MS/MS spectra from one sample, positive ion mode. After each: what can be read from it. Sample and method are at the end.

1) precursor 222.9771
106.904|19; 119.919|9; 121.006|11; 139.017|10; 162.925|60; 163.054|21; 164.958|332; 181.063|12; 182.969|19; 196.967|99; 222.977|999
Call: Likely inorganic or metal-containing ion. (p = 0.80). RT = 89.0 min

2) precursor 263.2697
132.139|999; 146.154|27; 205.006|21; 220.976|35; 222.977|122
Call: Best ion formula, uncertain: C14H35N2O2+. (p = 0.81). RT = 89.1 min.
Peak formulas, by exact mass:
  132.139 C7H18NO+

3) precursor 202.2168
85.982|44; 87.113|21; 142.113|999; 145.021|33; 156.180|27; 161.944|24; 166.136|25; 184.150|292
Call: Best ion formula, uncertain: C12H28NO+. Much of the strong signal is not assigned to this ion. RT = 89.0 min

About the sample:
Species: Homo sapiens
Acquired on: LTQ Orbitrap Velos
This injection: method: lipidomics LC-MS/MS, positive mode, HSS T3, LTQ Orbitrap Velos; time: 24 h; material: primary lung fibroblasts; treatment: icMERS-CoV infection
Dataset: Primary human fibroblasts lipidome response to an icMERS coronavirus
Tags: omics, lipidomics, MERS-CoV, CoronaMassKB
